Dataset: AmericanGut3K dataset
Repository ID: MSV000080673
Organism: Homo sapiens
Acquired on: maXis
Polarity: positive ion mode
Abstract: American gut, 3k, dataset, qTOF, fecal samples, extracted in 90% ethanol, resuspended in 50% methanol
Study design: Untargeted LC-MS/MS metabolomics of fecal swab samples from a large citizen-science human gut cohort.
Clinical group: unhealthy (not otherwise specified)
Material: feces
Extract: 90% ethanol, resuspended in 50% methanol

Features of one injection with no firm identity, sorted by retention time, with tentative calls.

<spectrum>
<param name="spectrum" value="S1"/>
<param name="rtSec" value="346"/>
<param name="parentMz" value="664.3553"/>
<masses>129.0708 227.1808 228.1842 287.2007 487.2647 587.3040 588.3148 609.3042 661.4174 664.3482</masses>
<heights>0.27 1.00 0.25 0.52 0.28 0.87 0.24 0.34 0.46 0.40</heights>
<assignment>"C10H9+" "C17H23+" "" "C19H27O2+" "" "" "C29H48O12+•" "C27H47NO14+•" "" "C31H54NO14+ precursor"</assignment>
</spectrum>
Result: Best ion formula, uncertain: C31H54NO14+. This ion alone may not settle the call.

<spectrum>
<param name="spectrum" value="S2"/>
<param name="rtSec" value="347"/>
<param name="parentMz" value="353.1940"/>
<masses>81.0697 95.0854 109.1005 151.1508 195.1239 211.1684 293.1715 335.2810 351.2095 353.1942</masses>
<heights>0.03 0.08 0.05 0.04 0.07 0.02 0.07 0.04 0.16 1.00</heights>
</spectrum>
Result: Composition C17H30NaO6+; not identified further. A better scan would help confirm this.

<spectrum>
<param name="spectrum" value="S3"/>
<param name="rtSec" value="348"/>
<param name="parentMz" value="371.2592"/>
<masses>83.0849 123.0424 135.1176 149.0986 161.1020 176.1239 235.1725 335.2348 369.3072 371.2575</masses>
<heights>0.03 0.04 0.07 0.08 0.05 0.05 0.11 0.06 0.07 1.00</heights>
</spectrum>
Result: Best ion formula, uncertain: C24H35O3+.

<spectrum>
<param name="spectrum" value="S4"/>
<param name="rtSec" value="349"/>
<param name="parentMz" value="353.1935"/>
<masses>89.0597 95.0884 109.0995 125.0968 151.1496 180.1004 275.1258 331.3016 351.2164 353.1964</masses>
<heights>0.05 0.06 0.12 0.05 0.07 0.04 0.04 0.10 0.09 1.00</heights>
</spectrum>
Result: Best ion formula, uncertain: C17H30NaO6+. A better scan would help confirm this.

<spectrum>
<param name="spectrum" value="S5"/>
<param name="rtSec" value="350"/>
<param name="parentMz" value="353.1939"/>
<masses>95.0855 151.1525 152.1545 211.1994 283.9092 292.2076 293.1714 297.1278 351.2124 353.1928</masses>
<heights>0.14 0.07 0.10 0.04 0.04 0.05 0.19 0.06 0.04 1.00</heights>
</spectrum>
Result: Composition C17H30NaO6+; not identified further. A better scan would help confirm this.

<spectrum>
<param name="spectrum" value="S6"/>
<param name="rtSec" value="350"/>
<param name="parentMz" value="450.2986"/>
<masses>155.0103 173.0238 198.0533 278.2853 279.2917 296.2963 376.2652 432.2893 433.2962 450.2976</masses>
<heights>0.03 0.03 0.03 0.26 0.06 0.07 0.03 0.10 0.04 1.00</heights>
<assignment>"C3H8O5P+" "" "C5H13NO5P+" "C19H36N+" "" "C19H38NO+" "" "C22H43NO5P+" "" "C22H45NO6P+ precursor"</assignment>
</spectrum>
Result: Probably LPE O-17:2, C22H44NO6P, as [M+H]+.

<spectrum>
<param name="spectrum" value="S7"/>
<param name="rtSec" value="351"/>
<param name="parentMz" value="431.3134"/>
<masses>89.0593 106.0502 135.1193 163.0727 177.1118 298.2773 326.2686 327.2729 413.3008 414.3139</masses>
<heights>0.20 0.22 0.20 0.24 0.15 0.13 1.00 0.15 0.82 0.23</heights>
<assignment>"" "C3H8NO3+" "" "C5H11N2O4+" "" "" "C19H36NO3+" "" "C22H41N2O5+" ""</assignment>
</spectrum>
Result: Best ion formula, uncertain: C22H43N2O6+.

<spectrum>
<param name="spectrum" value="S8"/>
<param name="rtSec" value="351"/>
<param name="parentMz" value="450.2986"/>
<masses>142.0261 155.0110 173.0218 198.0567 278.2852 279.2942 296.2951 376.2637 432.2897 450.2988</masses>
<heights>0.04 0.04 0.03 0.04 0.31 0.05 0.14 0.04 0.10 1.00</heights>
<assignment>"C2H9NO4P+" "C3H8O5P+" "C3H10O6P+" "" "C19H36N+" "" "C19H38NO+" "C19H39NO4P+" "C22H43NO5P+" "C22H45NO6P+ precursor"</assignment>
</spectrum>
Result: Probably LPE O-17:2, C22H44NO6P, as [M+H]+.

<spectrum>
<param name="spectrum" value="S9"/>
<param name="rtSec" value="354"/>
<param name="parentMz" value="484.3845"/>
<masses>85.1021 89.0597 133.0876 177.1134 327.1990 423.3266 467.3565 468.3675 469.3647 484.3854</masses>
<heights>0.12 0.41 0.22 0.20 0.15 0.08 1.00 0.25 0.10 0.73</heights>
<assignment>"C6H13+" "C4H9O2+" "" "C8H17O4+" "" "" "C24H51O8+" "" "" "C24H54NO8+ precursor"</assignment>
</spectrum>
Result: Best ion formula, uncertain: C24H54NO8+. A better scan would help confirm this.
Candidates for C24H50O8 [M+NH4]+, with the chance of each: 0.24 CCCCCCCCCCOCCOCCOCCOCCOCCOCCOCCO; 0.76 not listed

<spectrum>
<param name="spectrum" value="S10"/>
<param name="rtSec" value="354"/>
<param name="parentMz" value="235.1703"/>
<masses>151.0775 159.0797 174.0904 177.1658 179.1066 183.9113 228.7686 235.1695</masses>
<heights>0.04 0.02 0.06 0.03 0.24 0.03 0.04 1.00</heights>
<assignment>"" "" "" "" "C11H15O2+" "" "" "C15H23O2+ precursor"</assignment>
</spectrum>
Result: Best ion formula, uncertain: C15H23O2+.

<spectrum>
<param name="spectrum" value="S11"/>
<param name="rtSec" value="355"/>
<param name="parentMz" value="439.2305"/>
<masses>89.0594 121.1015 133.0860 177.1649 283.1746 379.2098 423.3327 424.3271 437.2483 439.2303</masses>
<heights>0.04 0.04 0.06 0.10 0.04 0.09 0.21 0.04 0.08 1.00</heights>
<assignment>"C4H9O2+" "C9H13+" "C6H13O3+" "C13H21+" "C12H27O7+" "C19H32NaO6+" "" "" "" "C21H36NaO8+ precursor"</assignment>
</spectrum>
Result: Best ion formula, uncertain: C21H36NaO8+.

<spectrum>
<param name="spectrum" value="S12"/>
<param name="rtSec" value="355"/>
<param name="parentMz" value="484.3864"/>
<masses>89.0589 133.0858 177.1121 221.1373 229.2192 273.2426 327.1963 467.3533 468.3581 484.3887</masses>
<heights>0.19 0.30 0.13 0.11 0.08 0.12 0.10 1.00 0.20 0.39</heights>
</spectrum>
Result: Best ion formula, uncertain: C24H54NO8+. A better scan would help confirm this.

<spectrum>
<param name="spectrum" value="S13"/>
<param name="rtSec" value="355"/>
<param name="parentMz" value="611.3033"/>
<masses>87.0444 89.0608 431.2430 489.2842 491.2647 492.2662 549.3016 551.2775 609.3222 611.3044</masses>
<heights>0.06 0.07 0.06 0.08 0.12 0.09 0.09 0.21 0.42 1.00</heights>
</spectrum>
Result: Best ion formula, uncertain: C29H48NaO12+. A better scan would help confirm this.

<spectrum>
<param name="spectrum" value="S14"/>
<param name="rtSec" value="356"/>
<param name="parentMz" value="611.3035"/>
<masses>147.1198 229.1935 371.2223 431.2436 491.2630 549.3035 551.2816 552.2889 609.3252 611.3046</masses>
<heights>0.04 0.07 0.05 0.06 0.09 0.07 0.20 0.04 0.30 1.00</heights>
<assignment>"" "" "C21H32NaO4+" "C23H36NaO6+" "" "C28H46NaO9+" "C27H44NaO10+" "" "" "C29H48NaO12+ precursor"</assignment>
</spectrum>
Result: Best ion formula, uncertain: C29H48NaO12+. A better scan would help confirm this.

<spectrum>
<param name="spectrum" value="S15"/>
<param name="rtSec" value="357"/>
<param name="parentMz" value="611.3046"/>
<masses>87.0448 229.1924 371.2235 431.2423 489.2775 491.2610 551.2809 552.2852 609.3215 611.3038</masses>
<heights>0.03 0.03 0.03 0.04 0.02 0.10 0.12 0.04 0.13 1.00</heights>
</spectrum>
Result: Best ion formula, uncertain: C29H48NaO12+. A better scan would help confirm this.

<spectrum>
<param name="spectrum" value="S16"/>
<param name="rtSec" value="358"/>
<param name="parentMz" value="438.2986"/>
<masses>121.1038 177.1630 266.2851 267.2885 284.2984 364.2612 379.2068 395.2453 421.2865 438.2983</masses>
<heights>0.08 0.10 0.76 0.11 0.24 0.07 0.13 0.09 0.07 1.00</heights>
<assignment>"" "" "C18H36N+" "" "" "C18H39NO4P+" "" "" "" "C21H45NO6P+ precursor"</assignment>
</spectrum>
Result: Tentatively the lipid LPE O-16:1 (C21H44NO6P, [M+H]+).

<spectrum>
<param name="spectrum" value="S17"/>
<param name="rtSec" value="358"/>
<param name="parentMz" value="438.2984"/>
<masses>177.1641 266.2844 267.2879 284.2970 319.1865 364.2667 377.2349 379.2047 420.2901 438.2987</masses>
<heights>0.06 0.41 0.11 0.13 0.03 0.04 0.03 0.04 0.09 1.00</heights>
<assignment>"C13H21+" "C18H36N+" "" "C18H38NO+" "" "" "" "" "C21H43NO5P+" "C21H45NO6P+ precursor"</assignment>
</spectrum>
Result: Tentatively the lipid LPE O-16:1 (C21H44NO6P, [M+H]+). A better scan would help confirm this.

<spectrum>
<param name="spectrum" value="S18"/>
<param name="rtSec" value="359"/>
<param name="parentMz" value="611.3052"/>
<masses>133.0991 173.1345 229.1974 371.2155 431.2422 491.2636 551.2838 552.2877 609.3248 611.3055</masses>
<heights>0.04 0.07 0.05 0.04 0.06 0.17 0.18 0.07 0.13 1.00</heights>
<assignment>"" "" "" "" "C23H36NaO6+" "" "C27H44NaO10+" "" "" "C29H48NaO12+ precursor"</assignment>
</spectrum>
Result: Best ion formula, uncertain: C29H48NaO12+. A better scan would help confirm this.

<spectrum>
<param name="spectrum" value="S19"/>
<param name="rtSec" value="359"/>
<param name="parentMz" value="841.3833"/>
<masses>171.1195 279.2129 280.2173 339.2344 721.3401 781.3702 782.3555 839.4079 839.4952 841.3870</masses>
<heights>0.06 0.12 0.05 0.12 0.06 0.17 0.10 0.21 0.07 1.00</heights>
<assignment>"" "C21H27+" "" "" "" "" "" "" "" "C41H54N8NaO10+ precursor"</assignment>
</spectrum>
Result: Best ion formula, uncertain: C41H54N8NaO10+. A better scan would help confirm this.

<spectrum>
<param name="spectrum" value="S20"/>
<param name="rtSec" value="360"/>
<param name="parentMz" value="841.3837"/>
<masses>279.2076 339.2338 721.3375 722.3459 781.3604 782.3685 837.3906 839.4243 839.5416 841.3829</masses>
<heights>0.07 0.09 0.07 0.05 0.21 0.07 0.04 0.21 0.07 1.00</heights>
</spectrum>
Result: Best ion formula, uncertain: C41H54N8NaO10+. A better scan would help confirm this.

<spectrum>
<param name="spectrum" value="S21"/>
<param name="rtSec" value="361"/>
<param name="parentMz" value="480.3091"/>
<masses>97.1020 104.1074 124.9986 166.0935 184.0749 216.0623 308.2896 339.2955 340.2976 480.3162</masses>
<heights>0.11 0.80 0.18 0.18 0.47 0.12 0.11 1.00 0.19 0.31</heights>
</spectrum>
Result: Composition C23H47NO7P+; not identified further.

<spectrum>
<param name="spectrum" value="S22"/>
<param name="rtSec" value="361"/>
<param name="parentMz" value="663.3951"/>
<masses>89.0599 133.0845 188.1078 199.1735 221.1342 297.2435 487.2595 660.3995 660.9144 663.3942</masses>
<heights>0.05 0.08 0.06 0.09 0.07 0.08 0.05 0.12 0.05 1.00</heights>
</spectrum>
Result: Best ion formula, uncertain: C33H59O13+. A better scan would help confirm this.

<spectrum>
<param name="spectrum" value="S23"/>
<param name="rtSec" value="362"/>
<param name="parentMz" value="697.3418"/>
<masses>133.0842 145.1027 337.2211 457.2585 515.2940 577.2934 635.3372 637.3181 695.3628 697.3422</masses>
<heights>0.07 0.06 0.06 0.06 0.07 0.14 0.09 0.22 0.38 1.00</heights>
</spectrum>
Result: Best ion formula, uncertain: C33H54NaO14+. A better scan would help confirm this.

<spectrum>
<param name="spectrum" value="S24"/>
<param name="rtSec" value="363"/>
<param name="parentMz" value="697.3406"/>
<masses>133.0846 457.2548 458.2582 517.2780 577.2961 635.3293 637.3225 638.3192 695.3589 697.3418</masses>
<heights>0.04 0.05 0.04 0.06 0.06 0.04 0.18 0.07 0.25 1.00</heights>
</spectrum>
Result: Best ion formula, uncertain: C33H54NaO14+. A better scan would help confirm this.

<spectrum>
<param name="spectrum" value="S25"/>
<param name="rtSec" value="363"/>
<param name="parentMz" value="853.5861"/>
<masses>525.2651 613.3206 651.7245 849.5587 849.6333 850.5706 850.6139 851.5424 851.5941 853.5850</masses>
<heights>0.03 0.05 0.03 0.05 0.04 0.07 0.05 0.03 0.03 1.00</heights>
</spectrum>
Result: Best ion formula, uncertain: C42H86NaO15+. This ion alone may not settle the call.

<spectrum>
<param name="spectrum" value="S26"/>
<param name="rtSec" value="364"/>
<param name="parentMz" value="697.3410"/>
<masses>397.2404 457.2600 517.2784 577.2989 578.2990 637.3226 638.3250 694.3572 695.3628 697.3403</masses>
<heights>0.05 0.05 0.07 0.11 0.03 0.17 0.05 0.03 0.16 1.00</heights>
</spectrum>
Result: Best ion formula, uncertain: C33H54NaO14+. A better scan would help confirm this.

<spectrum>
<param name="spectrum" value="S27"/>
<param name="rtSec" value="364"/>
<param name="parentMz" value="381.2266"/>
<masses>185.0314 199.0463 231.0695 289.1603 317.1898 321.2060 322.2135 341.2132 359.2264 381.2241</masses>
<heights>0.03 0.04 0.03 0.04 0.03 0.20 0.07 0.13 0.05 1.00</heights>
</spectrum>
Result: Best ion formula, uncertain: C19H34NaO6+. A better scan would help confirm this.

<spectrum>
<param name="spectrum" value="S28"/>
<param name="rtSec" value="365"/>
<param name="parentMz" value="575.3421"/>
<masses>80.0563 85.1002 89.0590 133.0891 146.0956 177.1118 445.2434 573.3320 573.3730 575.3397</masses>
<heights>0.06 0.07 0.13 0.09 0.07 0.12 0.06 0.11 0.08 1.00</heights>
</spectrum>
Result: By mass alone: 89.0590 C4H9O2+. Possible markers: 89.0590 (polyethylene glycol unit).

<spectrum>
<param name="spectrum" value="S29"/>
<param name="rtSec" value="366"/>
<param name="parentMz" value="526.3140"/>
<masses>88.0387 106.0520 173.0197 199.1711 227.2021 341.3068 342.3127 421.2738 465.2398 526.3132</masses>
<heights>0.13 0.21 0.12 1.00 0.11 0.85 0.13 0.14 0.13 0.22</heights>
<assignment>"C3H6NO2+" "" "" "C12H23O2+" "C14H27O2+" "C21H41O3+" "" "C21H42O6P+" "" "C24H49NO9P+ precursor"</assignment>
</spectrum>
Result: Tentatively the lipid LPS 18:0 (C24H48NO9P, [M+H]+). A better scan would help confirm this.

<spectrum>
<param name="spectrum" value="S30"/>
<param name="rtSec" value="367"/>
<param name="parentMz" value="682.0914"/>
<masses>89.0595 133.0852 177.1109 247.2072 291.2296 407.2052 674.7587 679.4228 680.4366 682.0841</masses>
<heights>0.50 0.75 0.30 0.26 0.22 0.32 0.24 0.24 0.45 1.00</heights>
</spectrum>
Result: By mass alone: 89.0595 C4H9O2+. Possible markers: 89.0595 (polyethylene glycol unit).
